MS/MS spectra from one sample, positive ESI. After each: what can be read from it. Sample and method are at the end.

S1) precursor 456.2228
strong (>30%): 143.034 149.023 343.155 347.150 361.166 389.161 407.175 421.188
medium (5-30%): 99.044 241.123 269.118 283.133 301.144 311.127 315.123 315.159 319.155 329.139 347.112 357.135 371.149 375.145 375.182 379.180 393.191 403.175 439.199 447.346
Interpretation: Small ions: 143.034 C6H7O4+, 99.044 C5H7O2+. No formula scored well. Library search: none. RT 446 s.

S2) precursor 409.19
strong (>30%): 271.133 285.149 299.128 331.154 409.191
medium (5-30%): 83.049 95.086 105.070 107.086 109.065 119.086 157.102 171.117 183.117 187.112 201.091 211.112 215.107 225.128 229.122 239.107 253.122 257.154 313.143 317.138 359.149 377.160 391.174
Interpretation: Likely calcium adduct ion: CaC17H36NO5Cl+. Estimated probability 0.66. RT 446 s.

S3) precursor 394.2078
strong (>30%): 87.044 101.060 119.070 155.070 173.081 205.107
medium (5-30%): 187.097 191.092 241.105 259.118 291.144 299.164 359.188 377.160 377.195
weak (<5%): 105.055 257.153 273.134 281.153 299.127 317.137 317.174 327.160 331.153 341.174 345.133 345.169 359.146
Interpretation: Small ions: 173.081 C8H13O4+, 155.070 C8H11O3+, 119.070 C5H11O3+, 101.060 C5H9O2+, 87.044 C4H7O2+. No formula scored well. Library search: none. RT 450 s.

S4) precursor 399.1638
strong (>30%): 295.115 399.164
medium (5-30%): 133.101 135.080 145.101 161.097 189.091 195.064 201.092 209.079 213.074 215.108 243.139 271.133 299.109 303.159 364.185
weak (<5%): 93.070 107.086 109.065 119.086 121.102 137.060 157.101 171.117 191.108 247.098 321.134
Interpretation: Small ions: 171.117 C13H15+, 157.101 C12H13+, 145.101 C11H13+, 135.080 C9H11O+, 133.101 C10H13+, 121.102 C9H13+, 119.086 C9H11+, 109.065 C7H9O+, 107.086 C8H11+, 93.070 C7H9+. No formula scored well. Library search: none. RT 450 s.

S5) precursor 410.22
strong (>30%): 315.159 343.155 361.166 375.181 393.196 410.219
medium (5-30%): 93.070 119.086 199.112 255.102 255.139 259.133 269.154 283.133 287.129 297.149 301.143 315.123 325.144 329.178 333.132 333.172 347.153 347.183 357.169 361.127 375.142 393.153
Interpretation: Small ions: 119.086 C9H11+, 93.070 C7H9+. No formula scored well. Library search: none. RT 450 s.

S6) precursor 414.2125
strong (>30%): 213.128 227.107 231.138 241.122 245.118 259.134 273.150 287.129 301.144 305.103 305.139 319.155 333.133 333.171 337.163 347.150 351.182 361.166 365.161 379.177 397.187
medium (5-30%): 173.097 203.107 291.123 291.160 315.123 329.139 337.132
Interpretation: No formula scored well. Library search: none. RT 451 s.

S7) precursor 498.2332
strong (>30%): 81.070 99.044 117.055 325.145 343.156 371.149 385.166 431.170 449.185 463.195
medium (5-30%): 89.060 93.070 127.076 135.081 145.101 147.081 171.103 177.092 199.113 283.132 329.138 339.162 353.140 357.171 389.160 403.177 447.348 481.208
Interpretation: Small ions: 145.101 C11H13+, 127.076 C7H11O2+, 117.055 C5H9O3+, 99.044 C5H7O2+, 93.070 C7H9+, 89.060 C4H9O2+, 81.070 C6H9+. No formula scored well. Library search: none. RT 452 s.

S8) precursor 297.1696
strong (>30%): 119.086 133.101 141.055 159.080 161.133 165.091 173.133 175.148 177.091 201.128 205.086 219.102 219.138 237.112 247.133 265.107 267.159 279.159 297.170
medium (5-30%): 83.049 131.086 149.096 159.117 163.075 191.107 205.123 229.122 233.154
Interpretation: Small ions: 173.133 C13H17+, 165.091 C10H13O2+, 161.133 C12H17+, 149.096 C10H13O+, 141.055 C7H9O3+, 133.101 C10H13+, 131.086 C10H11+, 119.086 C9H11+, 83.049 C5H7O+. No formula scored well. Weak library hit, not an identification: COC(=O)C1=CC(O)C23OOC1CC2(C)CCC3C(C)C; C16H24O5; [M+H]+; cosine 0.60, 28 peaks. RT 452 s.

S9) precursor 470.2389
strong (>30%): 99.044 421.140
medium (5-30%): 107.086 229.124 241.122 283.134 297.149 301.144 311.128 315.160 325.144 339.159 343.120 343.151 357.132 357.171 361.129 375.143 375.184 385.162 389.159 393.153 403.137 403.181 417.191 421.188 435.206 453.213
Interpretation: Small ions: 107.086 C8H11+, 99.044 C5H7O2+. No formula scored well. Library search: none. RT 453 s.

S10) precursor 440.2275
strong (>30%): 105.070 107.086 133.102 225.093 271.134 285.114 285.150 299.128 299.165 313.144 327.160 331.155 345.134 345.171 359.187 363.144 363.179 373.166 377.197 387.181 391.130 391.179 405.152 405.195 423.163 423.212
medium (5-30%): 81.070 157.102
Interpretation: Small ions: 157.102 C12H13+, 133.102 C10H13+, 107.086 C8H11+, 105.070 C8H9+, 81.070 C6H9+. No formula scored well. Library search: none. RT 454 s.

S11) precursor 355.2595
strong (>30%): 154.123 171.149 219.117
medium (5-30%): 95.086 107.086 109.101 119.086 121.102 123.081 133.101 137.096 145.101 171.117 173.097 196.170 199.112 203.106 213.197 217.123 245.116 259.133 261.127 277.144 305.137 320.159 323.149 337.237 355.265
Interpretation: Small ions: 171.149 C9H19N2O+, 154.123 C9H16NO+, 145.101 C11H13+, 137.096 C9H13O+, 133.101 C10H13+, 123.081 C8H11O+, 121.102 C9H13+, 119.086 C9H11+, 109.101 C8H13+, 107.086 C8H11+, 95.086 C7H11+. No formula scored well. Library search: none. RT 454 s.

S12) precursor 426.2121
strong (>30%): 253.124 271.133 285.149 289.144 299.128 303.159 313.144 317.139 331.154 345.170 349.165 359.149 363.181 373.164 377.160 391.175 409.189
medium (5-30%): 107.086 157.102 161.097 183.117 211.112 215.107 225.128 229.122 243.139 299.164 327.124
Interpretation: Small ions: 157.102 C12H13+, 107.086 C8H11+. No formula scored well. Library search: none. RT 454 s.

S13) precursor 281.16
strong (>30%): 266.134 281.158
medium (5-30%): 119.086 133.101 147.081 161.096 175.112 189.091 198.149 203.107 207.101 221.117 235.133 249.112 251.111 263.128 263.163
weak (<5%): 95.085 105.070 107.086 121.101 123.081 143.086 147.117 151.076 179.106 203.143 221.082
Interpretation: No formula scored well. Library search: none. RT 455 s.

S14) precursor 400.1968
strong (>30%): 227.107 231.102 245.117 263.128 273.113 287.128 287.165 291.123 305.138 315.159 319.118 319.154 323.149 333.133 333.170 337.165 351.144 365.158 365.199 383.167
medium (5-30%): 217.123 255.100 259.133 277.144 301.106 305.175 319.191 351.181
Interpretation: No formula scored well. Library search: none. RT 456 s.

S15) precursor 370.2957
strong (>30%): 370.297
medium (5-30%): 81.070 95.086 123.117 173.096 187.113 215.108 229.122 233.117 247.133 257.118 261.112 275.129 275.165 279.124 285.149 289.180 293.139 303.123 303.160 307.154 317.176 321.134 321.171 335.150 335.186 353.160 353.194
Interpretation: Small ions: 123.117 C9H15+, 95.086 C7H11+, 81.070 C6H9+. No formula scored well. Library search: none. RT 456 s.

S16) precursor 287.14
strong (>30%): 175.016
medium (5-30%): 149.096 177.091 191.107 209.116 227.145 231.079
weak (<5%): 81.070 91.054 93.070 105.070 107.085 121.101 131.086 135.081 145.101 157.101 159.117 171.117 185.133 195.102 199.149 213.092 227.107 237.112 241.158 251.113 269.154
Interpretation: Small ions: 149.096 C10H13O+. No formula scored well. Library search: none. RT 458 s.

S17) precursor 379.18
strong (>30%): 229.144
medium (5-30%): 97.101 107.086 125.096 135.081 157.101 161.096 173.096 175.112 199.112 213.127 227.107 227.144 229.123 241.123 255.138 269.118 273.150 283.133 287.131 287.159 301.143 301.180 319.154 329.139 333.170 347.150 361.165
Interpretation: Small ions: 157.101 C12H13+, 135.081 C9H11O+, 125.096 C8H13O+, 107.086 C8H11+, 97.101 C7H13+. No formula scored well. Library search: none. RT 460 s.

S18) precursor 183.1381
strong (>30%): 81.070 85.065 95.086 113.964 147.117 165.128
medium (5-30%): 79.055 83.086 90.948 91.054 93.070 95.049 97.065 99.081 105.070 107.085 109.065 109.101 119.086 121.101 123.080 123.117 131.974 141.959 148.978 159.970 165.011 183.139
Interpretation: Small ions: 165.128 C11H17O+, 123.117 C9H15+, 123.080 C8H11O+, 121.101 C9H13+, 109.101 C8H13+, 109.065 C7H9O+, 107.085 C8H11+, 99.081 C6H11O+, 97.065 C6H9O+, 95.086 C7H11+, 95.049 C6H7O+, 93.070 C7H9+, 85.065 C5H9O+, 83.086 C6H11+, 81.070 C6H9+, 79.055 C6H7+. No formula scored well. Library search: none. RT 461 s.

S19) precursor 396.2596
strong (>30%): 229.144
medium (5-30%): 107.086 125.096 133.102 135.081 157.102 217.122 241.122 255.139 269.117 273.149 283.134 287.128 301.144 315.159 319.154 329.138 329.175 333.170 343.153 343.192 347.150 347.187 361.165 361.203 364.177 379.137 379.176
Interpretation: Small ions: 135.081 C9H11O+, 133.102 C10H13+, 125.096 C8H13O+, 107.086 C8H11+. No formula scored well. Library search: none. RT 461 s.

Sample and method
Source given for the study: environmental samples
Mass spectrometer: Q Exactive
Extract: solid-phase extraction (PPL)
Setting: coral reef, Moorea
Material: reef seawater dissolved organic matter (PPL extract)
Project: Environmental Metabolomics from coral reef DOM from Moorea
